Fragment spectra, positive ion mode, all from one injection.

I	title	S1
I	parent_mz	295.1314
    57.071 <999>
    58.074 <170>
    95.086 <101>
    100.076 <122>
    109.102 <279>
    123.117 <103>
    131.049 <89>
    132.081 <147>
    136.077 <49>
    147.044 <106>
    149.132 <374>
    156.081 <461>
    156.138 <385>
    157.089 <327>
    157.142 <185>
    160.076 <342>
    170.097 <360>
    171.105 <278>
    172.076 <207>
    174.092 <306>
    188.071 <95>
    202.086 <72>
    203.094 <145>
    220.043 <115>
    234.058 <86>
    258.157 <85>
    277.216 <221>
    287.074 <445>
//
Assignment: By mass alone: 156.081 C11H10N+, 132.081 C9H10N+, 109.102 C8H13+, 100.076 C5H10NO+, 57.071 C4H9+. Elutes at 1640 s.

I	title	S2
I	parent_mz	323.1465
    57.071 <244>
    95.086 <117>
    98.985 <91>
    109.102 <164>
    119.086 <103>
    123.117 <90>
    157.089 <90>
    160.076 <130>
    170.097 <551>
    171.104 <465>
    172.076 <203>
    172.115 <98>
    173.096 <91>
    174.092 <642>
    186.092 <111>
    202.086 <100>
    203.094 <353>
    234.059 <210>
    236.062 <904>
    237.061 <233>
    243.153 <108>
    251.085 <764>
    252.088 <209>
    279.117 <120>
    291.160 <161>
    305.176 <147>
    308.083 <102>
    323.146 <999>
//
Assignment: By mass alone: 123.117 C9H15+, 119.086 C9H11+, 109.102 C8H13+, 95.086 C7H11+, 57.071 C4H9+. Elutes at 1640 s.

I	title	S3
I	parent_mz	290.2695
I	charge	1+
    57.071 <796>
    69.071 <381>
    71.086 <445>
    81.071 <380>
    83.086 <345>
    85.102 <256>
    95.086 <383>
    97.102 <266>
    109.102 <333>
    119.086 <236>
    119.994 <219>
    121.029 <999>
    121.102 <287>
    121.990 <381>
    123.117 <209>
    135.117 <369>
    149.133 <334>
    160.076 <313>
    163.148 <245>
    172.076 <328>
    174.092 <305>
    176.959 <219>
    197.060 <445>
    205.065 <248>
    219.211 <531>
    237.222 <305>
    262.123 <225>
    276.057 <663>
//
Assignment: Assigned ions: 219.211 C16H27+, 95.086 C7H11+, 71.086 C5H11+, 57.071 C4H9+. Tentative composition C16H36NO3+. (p = 0.81). Elutes at 1640 s.

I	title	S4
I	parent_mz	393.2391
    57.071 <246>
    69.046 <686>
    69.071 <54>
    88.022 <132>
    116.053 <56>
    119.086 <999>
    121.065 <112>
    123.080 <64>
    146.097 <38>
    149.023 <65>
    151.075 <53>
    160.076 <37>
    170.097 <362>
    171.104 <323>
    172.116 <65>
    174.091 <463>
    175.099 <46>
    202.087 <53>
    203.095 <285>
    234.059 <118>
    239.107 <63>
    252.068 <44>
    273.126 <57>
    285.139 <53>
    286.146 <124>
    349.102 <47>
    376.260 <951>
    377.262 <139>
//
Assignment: By mass alone: 121.065 C8H9O+, 119.086 C9H11+, 69.071 C5H9+, 69.046 C3H5N2+, 57.071 C4H9+. Elutes at 1640 s.

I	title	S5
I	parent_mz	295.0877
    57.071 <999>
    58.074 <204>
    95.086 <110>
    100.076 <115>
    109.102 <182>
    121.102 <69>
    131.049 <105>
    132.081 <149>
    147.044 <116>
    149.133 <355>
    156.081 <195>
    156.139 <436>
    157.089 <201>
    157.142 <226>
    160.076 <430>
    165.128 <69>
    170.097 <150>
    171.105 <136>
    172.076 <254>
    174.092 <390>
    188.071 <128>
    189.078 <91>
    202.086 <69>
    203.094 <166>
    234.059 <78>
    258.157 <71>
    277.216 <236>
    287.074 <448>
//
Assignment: By mass alone: 156.081 C11H10N+, 132.081 C9H10N+, 100.076 C5H10NO+, 95.086 C7H11+, 57.071 C4H9+. Elutes at 1640 s.

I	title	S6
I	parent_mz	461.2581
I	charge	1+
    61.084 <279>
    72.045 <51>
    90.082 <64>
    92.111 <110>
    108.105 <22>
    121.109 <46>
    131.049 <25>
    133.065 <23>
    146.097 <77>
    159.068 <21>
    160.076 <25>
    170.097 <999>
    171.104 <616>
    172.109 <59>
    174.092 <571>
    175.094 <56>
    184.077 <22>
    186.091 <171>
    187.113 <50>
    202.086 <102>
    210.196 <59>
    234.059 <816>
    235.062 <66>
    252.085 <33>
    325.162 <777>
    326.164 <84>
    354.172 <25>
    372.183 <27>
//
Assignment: By mass alone: 146.097 C10H12N+, 72.045 C3H6NO+. Elutes at 1641 s.

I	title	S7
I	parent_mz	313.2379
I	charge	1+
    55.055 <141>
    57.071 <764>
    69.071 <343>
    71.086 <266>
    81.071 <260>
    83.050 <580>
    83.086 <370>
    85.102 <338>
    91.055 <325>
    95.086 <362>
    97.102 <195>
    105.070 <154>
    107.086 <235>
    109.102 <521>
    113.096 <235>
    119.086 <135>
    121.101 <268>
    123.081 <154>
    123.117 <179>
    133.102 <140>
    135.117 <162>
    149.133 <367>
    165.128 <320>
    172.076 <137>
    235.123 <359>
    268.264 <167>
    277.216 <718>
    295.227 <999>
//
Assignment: Mass differences fit H2O to 295.227. Likely formula C18H32O4 ([M+H]+, ion C18H33O4+). (p = 0.85). Elutes at 1641 s.

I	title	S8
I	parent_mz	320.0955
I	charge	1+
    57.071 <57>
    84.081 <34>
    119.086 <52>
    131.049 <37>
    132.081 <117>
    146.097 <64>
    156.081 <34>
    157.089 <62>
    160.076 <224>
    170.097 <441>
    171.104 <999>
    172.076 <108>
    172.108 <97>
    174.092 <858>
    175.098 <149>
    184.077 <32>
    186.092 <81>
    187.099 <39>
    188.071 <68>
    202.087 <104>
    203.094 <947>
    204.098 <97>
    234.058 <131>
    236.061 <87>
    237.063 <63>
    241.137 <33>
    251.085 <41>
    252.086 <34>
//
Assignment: Peaks explained: 172.076 C11H10NO+, 160.076 C10H10NO+, 132.081 C9H10N+. Tentative composition C16H18NO4S+. (p = 0.54). Elutes at 1641 s.

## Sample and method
Source given for the study: environmental samples
Method: amino acid targeted analysis
Material: fracking fluid
Dataset: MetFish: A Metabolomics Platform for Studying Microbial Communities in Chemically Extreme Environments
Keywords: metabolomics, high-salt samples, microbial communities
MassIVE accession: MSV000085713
